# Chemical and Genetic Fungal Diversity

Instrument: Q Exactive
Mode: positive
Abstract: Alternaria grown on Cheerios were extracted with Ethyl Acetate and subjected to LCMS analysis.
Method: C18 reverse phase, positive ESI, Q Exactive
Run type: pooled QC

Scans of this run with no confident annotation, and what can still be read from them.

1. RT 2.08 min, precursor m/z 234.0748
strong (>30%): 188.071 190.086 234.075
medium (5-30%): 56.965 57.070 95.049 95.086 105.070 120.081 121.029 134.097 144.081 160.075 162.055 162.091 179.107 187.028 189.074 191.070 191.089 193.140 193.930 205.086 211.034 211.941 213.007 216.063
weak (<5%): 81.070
Tentative composition C10H13NNaO4+. Another ion of the same compound would help confirm this.

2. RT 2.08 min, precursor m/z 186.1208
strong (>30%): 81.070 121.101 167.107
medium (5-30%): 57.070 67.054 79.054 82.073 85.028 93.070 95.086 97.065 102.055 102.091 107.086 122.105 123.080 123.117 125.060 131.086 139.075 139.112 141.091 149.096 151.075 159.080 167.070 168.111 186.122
Likely formula C10H16O3 ([M+H]+, ion C10H17O3+). What was isolated is the M+1 isotope of that ion. Confidence 0.88.

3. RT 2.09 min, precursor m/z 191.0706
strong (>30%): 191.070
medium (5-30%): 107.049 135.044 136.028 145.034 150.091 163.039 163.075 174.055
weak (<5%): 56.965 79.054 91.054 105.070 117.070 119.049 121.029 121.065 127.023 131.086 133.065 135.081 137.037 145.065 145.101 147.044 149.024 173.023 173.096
Probably not a sample metabolite as such: calcium adduct ion, CaC5H15N2O3+. Confidence 0.53.

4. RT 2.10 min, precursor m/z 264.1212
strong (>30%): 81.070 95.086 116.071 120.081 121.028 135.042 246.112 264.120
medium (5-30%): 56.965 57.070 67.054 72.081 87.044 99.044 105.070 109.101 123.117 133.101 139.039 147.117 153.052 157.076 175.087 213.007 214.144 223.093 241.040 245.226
Likely formula C12H19NO4 ([M+Na]+, ion C12H19NNaO4+). This scan alone may not settle the call. Confidence 0.71.
Annotated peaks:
  264.120 = C12H19NNaO4+ (precursor)
  223.093 = C10H16NaO4+
  153.052 = C6H10NaO3+
  147.117 = C11H15+
  139.039 = C7H7O3+
  135.042 = C6H8NaO2+
  133.101 = C10H13+
  123.117 = C9H15+
  121.028 = C7H5O2+
  120.081 = C8H10N+
  116.071 = C5H10NO2+
  109.101 = C8H13+
  105.070 = C8H9+
  99.044 = C5H7O2+
  95.086 = C7H11+
  87.044 = C4H7O2+
  81.070 = C6H9+
  72.081 = C4H10N+
  67.054 = C5H7+
  57.070 = C4H9+

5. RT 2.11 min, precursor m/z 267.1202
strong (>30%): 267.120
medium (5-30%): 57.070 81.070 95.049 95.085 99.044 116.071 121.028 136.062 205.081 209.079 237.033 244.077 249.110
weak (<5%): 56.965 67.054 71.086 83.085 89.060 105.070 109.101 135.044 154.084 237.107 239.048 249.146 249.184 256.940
Tentative composition C12H20NaO5+. Confidence 0.59.
Annotated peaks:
  267.120 = C12H20NaO5+ (precursor)
  249.110 = C12H18NaO4+
  209.079 = C9H14NaO4+
  135.044 = C8H7O2+
  121.028 = C7H5O2+
  109.101 = C8H13+
  105.070 = C8H9+
  99.044 = C5H7O2+
  95.085 = C7H11+
  95.049 = C6H7O+
  89.060 = C4H9O2+
  83.085 = C6H11+
  81.070 = C6H9+
  71.086 = C5H11+
  67.054 = C5H7+
  57.070 = C4H9+

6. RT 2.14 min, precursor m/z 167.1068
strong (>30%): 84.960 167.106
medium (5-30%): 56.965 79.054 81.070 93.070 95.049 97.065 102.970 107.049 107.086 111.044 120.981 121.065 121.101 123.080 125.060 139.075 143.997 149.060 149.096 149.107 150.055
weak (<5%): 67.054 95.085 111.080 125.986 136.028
Composition C10H15O2+; not identified further.

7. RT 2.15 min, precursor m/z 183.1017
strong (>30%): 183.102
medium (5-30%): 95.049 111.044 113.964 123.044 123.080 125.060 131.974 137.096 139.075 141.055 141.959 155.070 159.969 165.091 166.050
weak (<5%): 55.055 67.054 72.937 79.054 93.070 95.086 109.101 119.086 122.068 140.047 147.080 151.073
Likely formula C10H14O3 ([M+H]+, ion C10H15O3+). Confidence 0.86.
Annotated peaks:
  183.102 = C10H15O3+ (precursor)
  165.091 = C10H13O2+
  155.070 = C8H11O3+
  147.080 = C10H11O+
  141.055 = C7H9O3+
  140.047 = C7H8O3+•
  139.075 = C8H11O2+
  137.096 = C9H13O+
  125.060 = C7H9O2+
  123.080 = C8H11O+
  123.044 = C7H7O2+
  119.086 = C9H11+
  111.044 = C6H7O2+
  109.101 = C8H13+
  95.086 = C7H11+
  95.049 = C6H7O+
  93.070 = C7H9+
  79.054 = C6H7+
  67.054 = C5H7+
  55.055 = C4H7+

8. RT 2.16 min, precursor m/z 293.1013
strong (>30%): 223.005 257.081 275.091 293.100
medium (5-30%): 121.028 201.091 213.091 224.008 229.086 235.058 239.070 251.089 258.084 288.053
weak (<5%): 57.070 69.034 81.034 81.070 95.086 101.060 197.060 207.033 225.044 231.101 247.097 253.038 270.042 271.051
[M+H]+ of C15H16O6; probably Altenuene, COc1cc(O)c2c(c1)C1=CC(O)C(O)CC1(C)OC2=O or a near isomer. Confidence 0.73.
Ranked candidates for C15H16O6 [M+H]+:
  Altenuene, COc1cc(O)c2c(c1)C1=CC(O)C(O)CC1(C)OC2=O: 0.46
  none of these: 0.54
Annotated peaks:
  293.100 = C15H17O6+ (precursor)
  275.091 = C15H15O5+
  257.081 = C15H13O4+
  239.070 = C15H11O3+
  229.086 = C14H13O3+
  213.091 = C14H13O2+
  201.091 = C13H13O2+
  121.028 = C7H5O2+
  95.086 = C7H11+

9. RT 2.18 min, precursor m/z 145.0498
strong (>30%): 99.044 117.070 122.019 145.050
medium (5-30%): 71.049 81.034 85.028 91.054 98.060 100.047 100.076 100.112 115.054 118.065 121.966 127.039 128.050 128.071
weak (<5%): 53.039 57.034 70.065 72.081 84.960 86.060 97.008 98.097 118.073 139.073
Composition C6H9O4+; not identified further.

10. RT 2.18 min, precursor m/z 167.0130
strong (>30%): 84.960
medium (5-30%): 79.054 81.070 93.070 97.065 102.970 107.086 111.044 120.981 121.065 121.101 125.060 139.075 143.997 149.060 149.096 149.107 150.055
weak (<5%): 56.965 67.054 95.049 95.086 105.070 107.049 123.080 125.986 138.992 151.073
Probably not a sample metabolite as such: calcium adduct ion, CaC5H7N2O2+. This scan alone may not settle the call. Confidence 0.87.

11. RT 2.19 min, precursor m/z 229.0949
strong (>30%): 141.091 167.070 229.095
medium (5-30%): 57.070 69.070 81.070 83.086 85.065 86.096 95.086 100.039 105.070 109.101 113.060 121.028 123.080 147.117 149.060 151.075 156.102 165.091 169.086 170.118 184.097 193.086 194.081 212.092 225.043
Fragments with one fitting formula: 156.102 C8H14NO2+, 123.080 C8H11O+, 113.060 C6H9O2+, 109.101 C8H13+, 105.070 C8H9+, 100.039 C4H6NO2+, 95.086 C7H11+, 86.096 C5H12N+, 85.065 C5H9O+, 83.086 C6H11+, 81.070 C6H9+, 69.070 C5H9+, 57.070 C4H9+.

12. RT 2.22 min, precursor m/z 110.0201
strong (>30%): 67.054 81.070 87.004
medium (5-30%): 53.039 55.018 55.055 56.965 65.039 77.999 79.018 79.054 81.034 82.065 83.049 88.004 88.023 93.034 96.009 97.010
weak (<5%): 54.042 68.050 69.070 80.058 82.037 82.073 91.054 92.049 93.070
Fragments with one fitting formula: 65.039 C5H5+, 55.018 C3H3O+.

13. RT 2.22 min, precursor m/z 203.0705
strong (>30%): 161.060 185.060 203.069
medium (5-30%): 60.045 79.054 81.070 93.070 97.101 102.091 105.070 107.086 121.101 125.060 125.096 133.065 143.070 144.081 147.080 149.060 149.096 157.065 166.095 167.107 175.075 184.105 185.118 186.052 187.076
Composition C12H11O3+; not identified further. This scan alone may not settle the call. Confidence 0.91.
Annotated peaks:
  203.069 = C12H11O3+ (precursor)
  185.060 = C12H9O2+
  175.075 = C11H11O2+
  161.060 = C10H9O2+
  157.065 = C11H9O+
  149.060 = C9H9O2+
  147.080 = C10H11O+
  133.065 = C9H9O+
  105.070 = C8H9+
  79.054 = C6H7+

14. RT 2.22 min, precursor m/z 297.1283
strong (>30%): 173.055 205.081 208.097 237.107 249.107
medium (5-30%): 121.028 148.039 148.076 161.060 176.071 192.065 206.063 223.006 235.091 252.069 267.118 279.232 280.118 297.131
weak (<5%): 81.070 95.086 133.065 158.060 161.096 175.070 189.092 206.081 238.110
Tentative composition C9H18N6NaO4+. This scan alone may not settle the call. Confidence 0.72.
Ranked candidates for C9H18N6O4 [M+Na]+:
  COCN(CO)c1nc(N)nc(N(CO)COC)n1 (in silico): 0.08
  COCN(COC)c1nc(N)nc(N(CO)CO)n1: 0.05
  COCNc1nc(NCOC)nc(N(CO)CO)n1: 0.04
  none of these: 0.83
Annotated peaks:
  297.131 = C9H18N6NaO4+ (precursor)
  267.118 = C8H16N6NaO3+
  249.107 = C8H14N6NaO2+
  237.107 = C7H14N6NaO2+
  235.091 = C7H12N6NaO2+
  205.081 = C6H10N6NaO+

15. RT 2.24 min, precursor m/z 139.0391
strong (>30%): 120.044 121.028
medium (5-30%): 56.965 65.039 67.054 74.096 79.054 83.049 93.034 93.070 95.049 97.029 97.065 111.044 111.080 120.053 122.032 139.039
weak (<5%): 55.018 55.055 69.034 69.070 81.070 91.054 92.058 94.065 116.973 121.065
Likely formula C7H6O3 ([M+H]+, ion C7H7O3+). Confidence 0.77.
Ranked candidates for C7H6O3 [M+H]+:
  3-(furan-2-yl)prop-2-enoic acid, O=C(O)C=Cc1ccco1: 0.07
  5-(2-oxopropylidene)furan-2-one, CC(=O)C=C1C=CC(=O)O1: 0.05
  none of these: 0.88
Annotated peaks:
  139.039 = C7H7O3+ (precursor)
  121.028 = C7H5O2+
  111.044 = C6H7O2+
  97.029 = C5H5O2+
  95.049 = C6H7O+
  93.034 = C6H5O+
  83.049 = C5H7O+
  69.034 = C4H5O+
  67.054 = C5H7+
  65.039 = C5H5+

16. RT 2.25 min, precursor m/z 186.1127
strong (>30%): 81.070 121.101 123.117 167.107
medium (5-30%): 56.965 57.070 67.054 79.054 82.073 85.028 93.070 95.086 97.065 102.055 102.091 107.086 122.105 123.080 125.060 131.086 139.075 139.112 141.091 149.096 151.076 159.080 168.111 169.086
Likely formula C9H15NO3 ([M+H]+, ion C9H16NO3+). This scan alone may not settle the call. Confidence 0.77.
Ranked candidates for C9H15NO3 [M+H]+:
  CC(=O)CC(=O)NC(=O)CC(C)C (in silico): 0.06
  2-methyl-N-(3-oxobutanoyl)butanamide, CCC(C)C(=O)NC(=O)CC(C)=O: 0.05
  N-(3-oxobutanoyl)pentanamide, CCCCC(=O)NC(=O)CC(C)=O: 0.04
  none of these: 0.85
Annotated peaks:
  169.086 = C9H13O3+
  151.076 = C9H11O2+
  141.091 = C8H13O2+
  139.075 = C8H11O2+
  125.060 = C7H9O2+
  123.080 = C8H11O+
  107.086 = C8H11+
  102.091 = C5H12NO+
  102.055 = C4H8NO2+
  97.065 = C6H9O+
  95.086 = C7H11+
  93.070 = C7H9+
  85.028 = C4H5O2+
  81.070 = C6H9+
  79.054 = C6H7+
  67.054 = C5H7+
  57.070 = C4H9+

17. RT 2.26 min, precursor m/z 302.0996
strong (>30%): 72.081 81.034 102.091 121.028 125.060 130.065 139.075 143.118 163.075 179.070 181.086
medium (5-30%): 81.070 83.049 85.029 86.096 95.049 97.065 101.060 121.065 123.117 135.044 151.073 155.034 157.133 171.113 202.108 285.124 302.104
Likely formula C14H17NO5 ([M+Na]+, ion C14H17NNaO5+). This scan alone may not settle the call. Confidence 0.88.
Ranked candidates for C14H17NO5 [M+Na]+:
  C=C1C(O)C2(C(=O)N1OC)C(=CCC)C=CC(=O)C2O: 0.19
  CCC=C1C=CC(=O)C(O)C12C(=O)N(OC)C1(C)OC21: 0.07
  C=C1C2OC3(O)CC4OC3C2(C(=O)N1OC)C4C=CC: 0.03
  none of these: 0.71
Annotated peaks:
  181.086 = C10H13O3+
  179.070 = C10H11O3+
  163.075 = C10H11O2+
  155.034 = C7H7O4+
  151.073 = C7H12NaO2+
  139.075 = C8H11O2+
  135.044 = C8H7O2+
  130.065 = C9H8N+
  125.060 = C7H9O2+
  123.117 = C9H15+
  121.065 = C8H9O+
  121.028 = C7H5O2+
  102.091 = C5H12NO+
  101.060 = C5H9O2+
  97.065 = C6H9O+
  95.049 = C6H7O+
  86.096 = C5H12N+
  85.029 = C4H5O2+
  83.049 = C5H7O+
  81.070 = C6H9+
  81.034 = C5H5O+
  72.081 = C4H10N+

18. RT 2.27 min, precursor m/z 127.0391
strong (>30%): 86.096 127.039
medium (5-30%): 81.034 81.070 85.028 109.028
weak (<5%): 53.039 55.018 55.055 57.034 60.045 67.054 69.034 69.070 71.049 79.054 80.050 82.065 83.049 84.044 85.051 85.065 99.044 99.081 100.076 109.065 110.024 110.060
Losses from the precursor: H2O to 109.028, C2H2O to 85.028, CH2O2 to 81.034. Fragments with one fitting formula: 109.028 C6H5O2+, 99.044 C5H7O2+, 85.028 C4H5O2+, 81.034 C5H5O+, 71.049 C4H7O+, 53.039 C4H5+.

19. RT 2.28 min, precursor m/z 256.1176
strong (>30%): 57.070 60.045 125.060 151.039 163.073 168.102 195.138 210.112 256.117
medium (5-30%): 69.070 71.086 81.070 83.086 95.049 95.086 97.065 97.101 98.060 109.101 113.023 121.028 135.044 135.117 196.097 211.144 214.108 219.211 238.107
Tentative composition C12H18NO5+. This scan alone may not settle the call. Confidence 0.81.
Ranked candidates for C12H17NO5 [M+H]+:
  Rubrobramide, CC(C)CC12NC(=O)C3(O)C(=O)CC(C)(OC13)O2: 0.15
  none of these: 0.85
Annotated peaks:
  256.117 = C12H18NO5+ (precursor)
  238.107 = C12H16NO4+
  214.108 = C10H16NO4+
  210.112 = C11H16NO3+
  196.097 = C10H14NO3+
  168.102 = C9H14NO2+
  151.039 = C8H7O3+
  135.117 = C10H15+
  135.044 = C8H7O2+
  125.060 = C7H9O2+
  121.028 = C7H5O2+
  113.023 = C5H5O3+
  109.101 = C8H13+
  98.060 = C5H8NO+
  97.101 = C7H13+
  97.065 = C6H9O+
  95.086 = C7H11+
  95.049 = C6H7O+
  83.086 = C6H11+
  81.070 = C6H9+
  71.086 = C5H11+
  69.070 = C5H9+
  60.045 = C2H6NO+
  57.070 = C4H9+
